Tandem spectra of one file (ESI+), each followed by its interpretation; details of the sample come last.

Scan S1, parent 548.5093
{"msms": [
  {"mz": 71.0865, "intensity": 38},
  {"mz": 74.0956, "intensity": 26},
  {"mz": 85.1000, "intensity": 34},
  {"mz": 107.0489, "intensity": 999, "label": "C7H7O+"},
  {"mz": 121.0657, "intensity": 65, "label": "C8H9O+"},
  {"mz": 149.0597, "intensity": 353, "label": "C9H9O2+"},
  {"mz": 150.0633, "intensity": 33},
  {"mz": 163.1096, "intensity": 11},
  {"mz": 167.0699, "intensity": 127, "label": "C9H11O3+"},
  {"mz": 168.0734, "intensity": 10},
  {"mz": 205.1193, "intensity": 14},
  {"mz": 298.3485, "intensity": 68, "label": "C20H44N+"},
  {"mz": 401.3268, "intensity": 14},
  {"mz": 419.3520, "intensity": 883, "label": "C27H47O3+"},
  {"mz": 420.3548, "intensity": 102},
  {"mz": 475.4160, "intensity": 107, "label": "C31H55O3+ (C4H11N lost)"},
  {"mz": 476.4135, "intensity": 14}
]}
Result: [M+NH4]+ of C35H62O3; probably Irganox 1076, CCCCCCCCCCCCCCCCCCOC(=O)CCc1cc(C(C)(C)C)c(O)c(C(C)(C)C)c1 or a near isomer. Likely class: Fatty Acyls. Estimated probability 0.72. Observed at 12.5 min.
Chance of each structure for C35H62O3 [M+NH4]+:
Irganox 1076, CCCCCCCCCCCCCCCCCCOC(=O)CCc1cc(C(C)(C)C)c(O)c(C(C)(C)C)c1, p=72%
octadecyl 3-(2,3-ditert-butyl-4-hydroxyphenyl)propanoate, CCCCCCCCCCCCCCCCCCOC(=O)CCc1ccc(O)c(C(C)(C)C)c1C(C)(C)C, p=5%
something else, p=23%

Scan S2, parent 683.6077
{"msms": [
  {"mz": 85.0999, "intensity": 101},
  {"mz": 89.0055, "intensity": 158, "label": "C3H5OS+"},
  {"mz": 107.0498, "intensity": 69, "label": "C7H7O+"},
  {"mz": 115.0222, "intensity": 673},
  {"mz": 115.0534, "intensity": 43, "label": "C9H7+"},
  {"mz": 143.0156, "intensity": 999, "label": "C6H7O2S+"},
  {"mz": 357.1501, "intensity": 46},
  {"mz": 413.3082, "intensity": 132, "label": "C24H45O3S+"}
]}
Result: Likely formula C42H82O4S ([M+H]+, ion C42H83O4S+). Estimated probability 0.75. Observed at 12.6 min.
Chance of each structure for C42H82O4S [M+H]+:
octadecyl 3-(3-octadecoxy-3-oxopropyl)sulfanylpropanoate, CCCCCCCCCCCCCCCCCCOC(=O)CCSCCC(=O)OCCCCCCCCCCCCCCCCCC, p=45%
CC(C)CCCCCCCCCCCCCCCOC(=O)CCSCCC(=O)OCCCCCCCCCCCCCCCC(C)C, p=4%
something else, p=51%

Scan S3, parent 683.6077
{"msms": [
  {"mz": 89.0053, "intensity": 177, "label": "C3H5OS+"},
  {"mz": 115.0208, "intensity": 565, "label": "C5H7OS+"},
  {"mz": 143.0149, "intensity": 718},
  {"mz": 161.0257, "intensity": 94, "label": "C6H9O3S+"},
  {"mz": 171.0812, "intensity": 32},
  {"mz": 357.1533, "intensity": 43},
  {"mz": 371.1655, "intensity": 76},
  {"mz": 393.2217, "intensity": 23},
  {"mz": 413.3081, "intensity": 999, "label": "C24H45O3S+"},
  {"mz": 414.3112, "intensity": 207},
  {"mz": 431.3229, "intensity": 208},
  {"mz": 683.6029, "intensity": 458, "label": "C42H83O4S+ precursor"}
]}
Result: Tentatively octadecyl 3-(3-octadecoxy-3-oxopropyl)sulfanylpropanoate, CCCCCCCCCCCCCCCCCCOC(=O)CCSCCC(=O)OCCCCCCCCCCCCCCCCCC or a related isomer (C42H82O4S, [M+H]+). Estimated probability 0.62. Observed at 12.6 min.
Chance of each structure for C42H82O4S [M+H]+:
octadecyl 3-(3-octadecoxy-3-oxopropyl)sulfanylpropanoate, CCCCCCCCCCCCCCCCCCOC(=O)CCSCCC(=O)OCCCCCCCCCCCCCCCCCC, p=62%
something else, p=38%

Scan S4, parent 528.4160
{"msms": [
  {"mz": 71.0863, "intensity": 222, "label": "C5H11+"},
  {"mz": 85.0997, "intensity": 233},
  {"mz": 89.0604, "intensity": 618, "label": "C4H9O2+"},
  {"mz": 132.0696, "intensity": 48},
  {"mz": 133.0847, "intensity": 159, "label": "C6H13O3+"},
  {"mz": 175.0945, "intensity": 45},
  {"mz": 178.1147, "intensity": 77},
  {"mz": 221.1150, "intensity": 59},
  {"mz": 259.1705, "intensity": 125, "label": "C17H23O2+"},
  {"mz": 265.1642, "intensity": 177, "label": "C12H25O6+"},
  {"mz": 283.1750, "intensity": 182, "label": "C12H27O7+"},
  {"mz": 327.1992, "intensity": 51, "label": "C14H31O8+"},
  {"mz": 335.2748, "intensity": 84},
  {"mz": 371.2275, "intensity": 958, "label": "C16H35O9+"},
  {"mz": 372.2267, "intensity": 119},
  {"mz": 411.1662, "intensity": 67},
  {"mz": 473.2870, "intensity": 109},
  {"mz": 487.4507, "intensity": 76},
  {"mz": 493.3615, "intensity": 51},
  {"mz": 511.3842, "intensity": 999, "label": "C26H55O9+ (NH3 lost)"},
  {"mz": 512.3902, "intensity": 271},
  {"mz": 528.4125, "intensity": 766, "label": "C26H58NO9+ precursor"}
]}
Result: Tentatively CCCCCCCCCCOCCOCCOCCOCCOCCOCCOCCOCCO or a related isomer (C26H54O9, [M+NH4]+). Likely class: Organooxygen compounds. Estimated probability 0.56. Observed at 12.6 min.
Chance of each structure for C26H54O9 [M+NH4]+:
CCCCCCCCCCOCCOCCOCCOCCOCCOCCOCCOCCO, p=56%
CC(C)CCCCCCCOCCOCCOCCOCCOCCOCCOCCOCCO, p=4%
something else, p=40%

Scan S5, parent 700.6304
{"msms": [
  {"mz": 69.0696, "intensity": 52, "label": "C5H9+"},
  {"mz": 71.0858, "intensity": 79, "label": "C5H11+"},
  {"mz": 72.0890, "intensity": 25},
  {"mz": 73.0290, "intensity": 77, "label": "C3H5O2+"},
  {"mz": 77.0049, "intensity": 17},
  {"mz": 83.0839, "intensity": 52},
  {"mz": 85.1003, "intensity": 33},
  {"mz": 89.0056, "intensity": 227, "label": "C3H5OS+"},
  {"mz": 97.1014, "intensity": 69, "label": "C7H13+"},
  {"mz": 105.0006, "intensity": 216, "label": "C3H5O2S+"},
  {"mz": 106.0051, "intensity": 40},
  {"mz": 111.1161, "intensity": 36},
  {"mz": 115.0213, "intensity": 641, "label": "C5H7OS+"},
  {"mz": 143.0160, "intensity": 999, "label": "C6H7O2S+"},
  {"mz": 144.0204, "intensity": 30},
  {"mz": 161.0267, "intensity": 91, "label": "C6H9O3S+"},
  {"mz": 385.3085, "intensity": 21},
  {"mz": 413.3090, "intensity": 369},
  {"mz": 429.3025, "intensity": 33},
  {"mz": 430.3080, "intensity": 38},
  {"mz": 448.3133, "intensity": 21},
  {"mz": 683.6029, "intensity": 47, "label": "C42H83O4S+ (NH3 lost)"}
]}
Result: Ion formula probably C42H86NO4S+. Estimated probability 0.58. Observed at 12.6 min.
Chance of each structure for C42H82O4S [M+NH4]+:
octadecyl 3-(3-octadecoxy-3-oxopropyl)sulfanylpropanoate, CCCCCCCCCCCCCCCCCCOC(=O)CCSCCC(=O)OCCCCCCCCCCCCCCCCCC, p=30%
CC(C)CCCCCCCCCCCCCCCOC(=O)CCSCCC(=O)OCCCCCCCCCCCCCCCC(C)C, p=6%
something else, p=64%

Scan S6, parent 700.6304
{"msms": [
  {"mz": 69.0700, "intensity": 37},
  {"mz": 70.0734, "intensity": 30},
  {"mz": 71.0870, "intensity": 42},
  {"mz": 85.1016, "intensity": 42, "label": "C6H13+"},
  {"mz": 89.0047, "intensity": 54, "label": "C3H5OS+"},
  {"mz": 97.1013, "intensity": 49, "label": "C7H13+"},
  {"mz": 105.0007, "intensity": 42, "label": "C3H5O2S+"},
  {"mz": 111.1176, "intensity": 48, "label": "C8H15+"},
  {"mz": 114.1344, "intensity": 21},
  {"mz": 115.0209, "intensity": 77, "label": "C5H7OS+"},
  {"mz": 143.0162, "intensity": 367, "label": "C6H7O2S+"},
  {"mz": 161.0260, "intensity": 26},
  {"mz": 357.2810, "intensity": 17},
  {"mz": 376.2941, "intensity": 24},
  {"mz": 413.3088, "intensity": 701},
  {"mz": 414.3140, "intensity": 98},
  {"mz": 429.3061, "intensity": 30},
  {"mz": 430.3047, "intensity": 27},
  {"mz": 431.3172, "intensity": 36},
  {"mz": 441.3112, "intensity": 21},
  {"mz": 683.6011, "intensity": 999, "label": "C42H83O4S+ (NH3 lost)"},
  {"mz": 684.6026, "intensity": 244}
]}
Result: Ion formula probably C42H86NO4S+. Estimated probability 0.53. Observed at 12.6 min.
Chance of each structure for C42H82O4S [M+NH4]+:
octadecyl 3-(3-octadecoxy-3-oxopropyl)sulfanylpropanoate, CCCCCCCCCCCCCCCCCCOC(=O)CCSCCC(=O)OCCCCCCCCCCCCCCCCCC, p=44%
something else, p=56%

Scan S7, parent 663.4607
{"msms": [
  {"mz": 327.0704, "intensity": 12},
  {"mz": 341.3024, "intensity": 24},
  {"mz": 383.1411, "intensity": 17},
  {"mz": 495.2634, "intensity": 117, "label": "C30H40O4P+"},
  {"mz": 525.8867, "intensity": 6},
  {"mz": 543.9166, "intensity": 11},
  {"mz": 551.3297, "intensity": 185, "label": "C34H48O4P+"},
  {"mz": 551.9875, "intensity": 9},
  {"mz": 552.3300, "intensity": 34},
  {"mz": 607.3899, "intensity": 483, "label": "C38H56O4P+ (C4H8 lost)"},
  {"mz": 607.7224, "intensity": 10},
  {"mz": 608.3937, "intensity": 119},
  {"mz": 663.4535, "intensity": 999, "label": "C42H64O4P+ precursor"}
]}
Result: Likely Tris(2,4-di-tert-butylphenyl)phosphate, CC(C)(C)c1ccc(OP(=O)(Oc2ccc(C(C)(C)C)cc2C(C)(C)C)Oc2ccc(C(C)(C)C)cc2C(C)(C)C)c(C(C)(C)C)c1 (C42H63O4P, [M+H]+). Likely class: Organic phosphoric acids and derivatives. Estimated probability 0.87. Observed at 12.6 min.
Chance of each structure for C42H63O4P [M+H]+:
Tris(2,4-di-tert-butylphenyl)phosphate, CC(C)(C)c1ccc(OP(=O)(Oc2ccc(C(C)(C)C)cc2C(C)(C)C)Oc2ccc(C(C)(C)C)cc2C(C)(C)C)c(C(C)(C)C)c1, p=87%
something else, p=13%

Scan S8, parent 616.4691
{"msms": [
  {"mz": 85.1007, "intensity": 104, "label": "C6H13+"},
  {"mz": 89.0596, "intensity": 246, "label": "C4H9O2+"},
  {"mz": 133.0852, "intensity": 221, "label": "C6H13O3+"},
  {"mz": 141.1617, "intensity": 131},
  {"mz": 168.1409, "intensity": 61},
  {"mz": 199.0952, "intensity": 112, "label": "C10H15O4+"},
  {"mz": 221.1238, "intensity": 66},
  {"mz": 239.1495, "intensity": 39, "label": "C10H23O6+"},
  {"mz": 297.2119, "intensity": 43},
  {"mz": 415.2482, "intensity": 36},
  {"mz": 416.2556, "intensity": 72},
  {"mz": 417.2567, "intensity": 70},
  {"mz": 459.2819, "intensity": 128, "label": "C20H43O11+"},
  {"mz": 599.4319, "intensity": 409, "label": "C30H63O11+ (NH3 lost)"},
  {"mz": 600.4305, "intensity": 52, "label": "C29H62NO11+ (CH4 lost)"},
  {"mz": 616.4649, "intensity": 999, "label": "C30H66NO11+ precursor"}
]}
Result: Likely formula C30H62O11 ([M+NH4]+, ion C30H66NO11+). Estimated probability 0.71. Observed at 12.6 min.
Chance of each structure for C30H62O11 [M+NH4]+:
CCCCCCCCCCOCCOCCOCCOCCOCCOCCOCCOCCOCCOCCO, p=29%
something else, p=71%

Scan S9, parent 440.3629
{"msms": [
  {"mz": 69.0691, "intensity": 49, "label": "C5H9+"},
  {"mz": 71.0849, "intensity": 181, "label": "C5H11+"},
  {"mz": 85.1007, "intensity": 79, "label": "C6H13+"},
  {"mz": 87.0419, "intensity": 80},
  {"mz": 89.0604, "intensity": 999, "label": "C4H9O2+"},
  {"mz": 133.0847, "intensity": 388, "label": "C6H13O3+"},
  {"mz": 151.0893, "intensity": 21},
  {"mz": 177.1112, "intensity": 231, "label": "C8H17O4+"},
  {"mz": 239.1509, "intensity": 54},
  {"mz": 283.1803, "intensity": 69}
]}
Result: Tentatively CCCCCCCCCCOCCOCCOCCOCCOCCOCCO or a related isomer (C22H46O7, [M+NH4]+). Likely class: Organooxygen compounds. Estimated probability 0.61. Observed at 12.7 min.
Chance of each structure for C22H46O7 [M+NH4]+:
CCCCCCCCCCOCCOCCOCCOCCOCCOCCO, p=61%
CC(C)CCCCCCCOCCOCCOCCOCCOCCOCCO, p=6%
something else, p=33%

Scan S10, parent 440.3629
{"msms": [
  {"mz": 71.0855, "intensity": 62, "label": "C5H11+"},
  {"mz": 85.1021, "intensity": 90, "label": "C6H13+"},
  {"mz": 89.0594, "intensity": 552, "label": "C4H9O2+"},
  {"mz": 133.0857, "intensity": 302, "label": "C6H13O3+"},
  {"mz": 139.1459, "intensity": 34},
  {"mz": 151.0962, "intensity": 27},
  {"mz": 177.1106, "intensity": 155},
  {"mz": 191.1066, "intensity": 25},
  {"mz": 195.1186, "intensity": 63},
  {"mz": 239.1502, "intensity": 14},
  {"mz": 241.1516, "intensity": 23},
  {"mz": 265.1646, "intensity": 25},
  {"mz": 283.1747, "intensity": 999, "label": "C12H27O7+"},
  {"mz": 284.1801, "intensity": 91},
  {"mz": 396.2750, "intensity": 26},
  {"mz": 423.3304, "intensity": 383, "label": "C22H47O7+ (NH3 lost)"},
  {"mz": 424.3420, "intensity": 53},
  {"mz": 440.3577, "intensity": 31, "label": "C22H50NO7+ precursor"}
]}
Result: Tentatively CCCCCCCCCCOCCOCCOCCOCCOCCOCCO or a related isomer (C22H46O7, [M+NH4]+). Likely class: Organooxygen compounds. Estimated probability 0.51. Observed at 12.7 min.
Chance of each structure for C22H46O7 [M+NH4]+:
CCCCCCCCCCOCCOCCOCCOCCOCCOCCO, p=42%
CCCCCCCCC(C)OCCOCCOCCOCCOCCOCCO (in silico), p=5%
CCCCCC(CCC)COCCOCCOCCOCCOCCOCCO, p=5%
something else, p=48%

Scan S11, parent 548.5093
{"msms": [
  {"mz": 71.0851, "intensity": 18},
  {"mz": 85.0992, "intensity": 16},
  {"mz": 107.0491, "intensity": 702, "label": "C7H7O+"},
  {"mz": 127.1476, "intensity": 10},
  {"mz": 149.0594, "intensity": 402, "label": "C9H9O2+"},
  {"mz": 150.0611, "intensity": 46},
  {"mz": 167.0698, "intensity": 161, "label": "C9H11O3+"},
  {"mz": 168.0732, "intensity": 10},
  {"mz": 205.1218, "intensity": 35},
  {"mz": 219.1723, "intensity": 13},
  {"mz": 270.3145, "intensity": 13},
  {"mz": 298.3516, "intensity": 16},
  {"mz": 419.3521, "intensity": 999, "label": "C27H47O3+"},
  {"mz": 420.3592, "intensity": 79},
  {"mz": 475.0838, "intensity": 15},
  {"mz": 475.4170, "intensity": 185, "label": "C31H55O3+ (C4H11N lost)"},
  {"mz": 476.4240, "intensity": 21}
]}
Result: [M+NH4]+ of C35H62O3; probably Irganox 1076, CCCCCCCCCCCCCCCCCCOC(=O)CCc1cc(C(C)(C)C)c(O)c(C(C)(C)C)c1 or a near isomer. Likely class: Fatty Acyls. Estimated probability 0.72. Observed at 12.8 min.
Chance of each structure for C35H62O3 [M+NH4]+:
Irganox 1076, CCCCCCCCCCCCCCCCCCOC(=O)CCc1cc(C(C)(C)C)c(O)c(C(C)(C)C)c1, p=72%
octadecyl 3-(2,3-ditert-butyl-4-hydroxyphenyl)propanoate, CCCCCCCCCCCCCCCCCCOC(=O)CCc1ccc(O)c(C(C)(C)C)c1C(C)(C)C, p=5%
something else, p=23%

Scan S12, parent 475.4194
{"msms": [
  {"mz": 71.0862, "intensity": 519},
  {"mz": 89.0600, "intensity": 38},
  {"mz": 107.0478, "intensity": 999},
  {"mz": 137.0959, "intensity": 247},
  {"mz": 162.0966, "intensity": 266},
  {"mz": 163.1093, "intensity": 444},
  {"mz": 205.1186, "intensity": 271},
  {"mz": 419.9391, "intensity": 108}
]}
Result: Ion formula probably C31H55O3+. Observed at 12.8 min.

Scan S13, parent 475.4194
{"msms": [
  {"mz": 85.1019, "intensity": 166, "label": "C6H13+"},
  {"mz": 107.0481, "intensity": 999, "label": "C7H7O+"},
  {"mz": 149.0589, "intensity": 45, "label": "C9H9O2+"},
  {"mz": 295.0827, "intensity": 134},
  {"mz": 459.2786, "intensity": 111}
]}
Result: Ion formula probably C31H55O3+. Estimated probability 0.59. Observed at 12.8 min.
Chance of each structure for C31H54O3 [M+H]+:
CCCCCCCCCCCCCCCCCCCCCCCC(=O)OCc1ccccc1O (in silico), p=6%
CCCCCCCCCCCCCCCCCCCCCC(=O)OCCCc1ccc(O)cc1, p=5%
something else, p=89%

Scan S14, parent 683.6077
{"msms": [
  {"mz": 72.0843, "intensity": 33},
  {"mz": 89.0047, "intensity": 587, "label": "C3H5OS+"},
  {"mz": 90.0055, "intensity": 68},
  {"mz": 115.0214, "intensity": 439, "label": "C5H7OS+"},
  {"mz": 143.0159, "intensity": 999, "label": "C6H7O2S+"},
  {"mz": 161.0273, "intensity": 55, "label": "C6H9O3S+"},
  {"mz": 269.2836, "intensity": 18},
  {"mz": 298.3495, "intensity": 27},
  {"mz": 313.2740, "intensity": 44, "label": "C19H37O3+"},
  {"mz": 323.2511, "intensity": 44},
  {"mz": 413.3085, "intensity": 209, "label": "C24H45O3S+"},
  {"mz": 520.4142, "intensity": 16},
  {"mz": 640.4692, "intensity": 25}
]}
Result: Likely formula C42H82O4S ([M+H]+, ion C42H83O4S+). Estimated probability 0.75. Observed at 12.8 min.
Chance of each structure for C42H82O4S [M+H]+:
octadecyl 3-(3-octadecoxy-3-oxopropyl)sulfanylpropanoate, CCCCCCCCCCCCCCCCCCOC(=O)CCSCCC(=O)OCCCCCCCCCCCCCCCCCC, p=45%
CC(C)CCCCCCCCCCCCCCCOC(=O)CCSCCC(=O)OCCCCCCCCCCCCCCCC(C)C, p=4%
something else, p=51%

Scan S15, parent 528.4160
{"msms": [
  {"mz": 71.0863, "intensity": 720, "label": "C5H11+"},
  {"mz": 73.0653, "intensity": 43, "label": "C4H9O+"},
  {"mz": 81.0348, "intensity": 62},
  {"mz": 85.1013, "intensity": 653, "label": "C6H13+"},
  {"mz": 89.0600, "intensity": 999, "label": "C4H9O2+"},
  {"mz": 117.0893, "intensity": 75},
  {"mz": 131.0704, "intensity": 137, "label": "C6H11O3+"},
  {"mz": 133.0856, "intensity": 779, "label": "C6H13O3+"},
  {"mz": 145.0638, "intensity": 173, "label": "C10H9O+"},
  {"mz": 177.1120, "intensity": 350, "label": "C8H17O4+"},
  {"mz": 183.1031, "intensity": 136, "label": "C13H13N+•"},
  {"mz": 229.2179, "intensity": 121},
  {"mz": 279.1867, "intensity": 54},
  {"mz": 283.1722, "intensity": 50},
  {"mz": 339.2344, "intensity": 37},
  {"mz": 353.2144, "intensity": 49},
  {"mz": 371.2263, "intensity": 48, "label": "C16H35O9+"},
  {"mz": 487.4452, "intensity": 35}
]}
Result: Tentatively CCCCCCCCCCOCCOCCOCCOCCOCCOCCOCCOCCO or a related isomer (C26H54O9, [M+NH4]+). Likely class: Organooxygen compounds. Estimated probability 0.69. Observed at 12.8 min.
Chance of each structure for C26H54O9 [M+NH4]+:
CCCCCCCCCCOCCOCCOCCOCCOCCOCCOCCOCCO, p=69%
something else, p=31%

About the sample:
Acquired on: 6560 Q-TOF LC/MS
Study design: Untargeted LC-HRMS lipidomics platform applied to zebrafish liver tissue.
Run type: pooled QC
Dataset: Lipidomics of zebrafish liver tissues
